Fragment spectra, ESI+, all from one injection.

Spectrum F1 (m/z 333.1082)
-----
mass: 150.055 | y: 29 | id: C8H8NO2+ loss of C8H9NO4
mass: 182.096 | y: 29 | id: C13H12N+ loss of C3H5NO6
mass: 197.107 | y: 38 | id: C13H13N2+ loss of C3H4O6
mass: 228.100 | y: 27
mass: 243.114 | y: 39
mass: 259.110 | y: 23
mass: 287.102 | y: 38 | id: C15H15N2O4+ loss of CH2O2
mass: 288.109 | y: 24 | id: C15H16N2O4+•
mass: 289.118 | y: 28 | id: C15H17N2O4+ loss of CO2
mass: 333.109 | y: 100 | id: C16H17N2O6+ (precursor)
-----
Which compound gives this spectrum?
Best ion formula, uncertain: C16H17N2O6+. It comes off at 0.5 min.

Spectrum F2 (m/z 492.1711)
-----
mass: 127.039 | y: 9 | id: C6H7O3+
mass: 140.070 | y: 18 | id: C7H10NO2+
mass: 150.055 | y: 8 | id: C8H8NO2+
mass: 168.065 | y: 100 | id: C8H10NO3+
mass: 169.068 | y: 8
mass: 276.087 | y: 5
mass: 294.098 | y: 31 | id: C14H16NO6+ loss of C6H14O7
mass: 312.107 | y: 13 | id: C14H18NO7+ loss of C6H12O6
mass: 330.119 | y: 62 | id: C14H20NO8+ loss of C6H10O5
mass: 331.122 | y: 13
-----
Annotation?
C20H30NO13+; most likely C20H29NO13 as [M+H]+. No structure assigned. It comes off at 0.6 min.

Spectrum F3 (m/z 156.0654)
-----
mass: 67.043 | y: 7
mass: 68.054 | y: 5
mass: 70.067 | y: 11
mass: 82.065 | y: 20 | id: C5H8N+ loss of C2H2O3
mass: 92.050 | y: 11 | id: C6H6N+ loss of CH2O2 + H2O
mass: 110.060 | y: 100 | id: C6H8NO+ loss of CH2O2
mass: 111.065 | y: 7
-----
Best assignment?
C7H10NO3+; most likely C7H9NO3 as [M+H]+. No structure assigned. It comes off at 0.6 min.

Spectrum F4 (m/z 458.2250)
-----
mass: 70.067 | y: 6
mass: 102.054 | y: 12 | id: C4H8NO2+
mass: 141.102 | y: 10 | id: C7H13N2O+
mass: 169.097 | y: 11 | id: C8H13N2O2+
mass: 173.092 | y: 41 | id: C7H13N2O3+
mass: 187.107 | y: 100 | id: C8H15N2O3+
mass: 188.110 | y: 12
mass: 200.044 | y: 5 | id: C10H6N3O2+
mass: 201.087 | y: 46 | id: C8H13N2O4+
mass: 258.145 | y: 13 | id: C11H20N3O4+
-----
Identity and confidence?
C19H32N5O8+; most likely C19H31N5O8 as [M+H]+. No structure assigned. A better scan would help confirm this. It comes off at 0.4 min.
Candidates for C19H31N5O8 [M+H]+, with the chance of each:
- CC(C)C(NC(=O)C(N)CCC(=O)O)C(=O)N1CCCC1C(=O)NC(CC(N)=O)C(=O)O (in silico) (15%)
- none of these (85%)

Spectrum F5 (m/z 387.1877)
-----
mass: 84.045 | y: 9 | id: C4H6NO+
mass: 102.055 | y: 24 | id: C4H8NO2+
mass: 116.071 | y: 57 | id: C5H10NO2+
mass: 155.080 | y: 15
mass: 173.091 | y: 100 | id: C7H13N2O3+
mass: 183.076 | y: 7 | id: C8H11N2O3+
mass: 187.107 | y: 31 | id: C8H15N2O3+
mass: 201.087 | y: 50 | id: C8H13N2O4+ loss of C8H14N2O3
mass: 203.055 | y: 5 | id: C8H11O6+ loss of C8H16N4O
mass: 205.068 | y: 13
-----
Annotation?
Best ion formula, uncertain: C16H27N4O7+. It comes off at 0.5 min.
Candidates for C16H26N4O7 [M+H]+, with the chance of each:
- CC(N)C(=O)NC(CCC(=O)O)C(=O)NC(C)C(=O)N1CCCC1C(=O)O (in silico) (5%)
- CC(NC(=O)C(N)CCC(=O)O)C(=O)NC(C)C(=O)N1CCCC1C(=O)O (in silico) (4%)
- Asp-Val-Gly-Pro, CC(C)C(NC(=O)C(N)CC(=O)O)C(=O)NCC(=O)N1CCCC1C(=O)O (3%)
- none of these (88%)

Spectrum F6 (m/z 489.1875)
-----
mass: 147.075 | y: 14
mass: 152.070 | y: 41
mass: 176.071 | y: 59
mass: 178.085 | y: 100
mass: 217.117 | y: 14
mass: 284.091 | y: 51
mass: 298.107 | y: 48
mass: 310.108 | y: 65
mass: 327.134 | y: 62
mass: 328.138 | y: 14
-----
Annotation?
Neutral losses: C6H10O5 to 327.134. It comes off at 0.4 min.

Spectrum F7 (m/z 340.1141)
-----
mass: 130.050 | y: 41 | id: C5H8NO3+
mass: 150.055 | y: 42 | id: C8H8NO2+ loss of C6H10N2O5
mass: 166.050 | y: 71 | id: C8H8NO3+ loss of C6H10N2O4
mass: 194.045 | y: 62 | id: C9H8NO4+ loss of C5H10N2O3
mass: 203.081 | y: 53 | id: C11H11N2O2+ loss of C3H7NO5
mass: 231.076 | y: 60 | id: C12H11N2O3+ loss of C2H7NO4
mass: 249.087 | y: 100 | id: C12H13N2O4+ loss of C2H5NO3
mass: 277.081 | y: 90 | id: C13H13N2O5+ loss of CH5NO2
mass: 323.087 | y: 60 | id: C14H15N2O7+ loss of NH3
mass: 340.114 | y: 39 | id: C14H18N3O7+ (precursor)
-----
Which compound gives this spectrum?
[M+H]+ of C14H17N3O7; best candidate, uncertain: Vulgaxanthin I, NC(=O)CCC(N=CC=C1C=C(C(=O)O)NC(C(=O)O)C1)C(=O)O. Class: Carboxylic acids and derivatives. It comes off at 0.3 min.
Candidates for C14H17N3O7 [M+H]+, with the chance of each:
- Vulgaxanthin I, NC(=O)CCC(N=CC=C1C=C(C(=O)O)NC(C(=O)O)C1)C(=O)O (55%)
- NC(CCC(=O)NC=CC1=CC(C(=O)O)=NC(C(=O)O)C1)C(=O)O (12%)
- none of these (33%)

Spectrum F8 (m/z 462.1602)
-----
mass: 110.061 | y: 17
mass: 120.044 | y: 15 | id: C7H6NO+
mass: 138.054 | y: 100 | id: C7H8NO2+
mass: 139.058 | y: 7
mass: 216.064 | y: 22 | id: C12H10NO3+
mass: 242.100 | y: 63
mass: 264.085 | y: 15 | id: C13H14NO5+ loss of C6H14O7
mass: 282.096 | y: 21 | id: C13H16NO6+ loss of C6H12O6
mass: 283.098 | y: 10
mass: 300.106 | y: 16
-----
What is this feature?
C19H28NO12+; most likely C19H27NO12 as [M+H]+. No structure assigned. Class: Benzene and substituted derivatives. It comes off at 0.6 min.
Candidates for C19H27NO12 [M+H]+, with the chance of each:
- O=C(O)c1ccc(NC2OC(CO)C(OC3OC(CO)C(O)C(O)C3O)C(O)C2O)cc1 (11%)
- Nc1ccc(C(=O)OCC2OC(OC3(CO)OC(CO)C(O)C3O)C(O)C(O)C2O)cc1 (6%)
- none of these (83%)

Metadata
Source given for the study: food metagenome
Mass spectrometer: maXis
Material: food and beverage
Extract: ethanol
Method: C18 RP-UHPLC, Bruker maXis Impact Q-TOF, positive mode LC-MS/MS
Dataset: Global Foodomics dataset 3500
Tags: food
Repository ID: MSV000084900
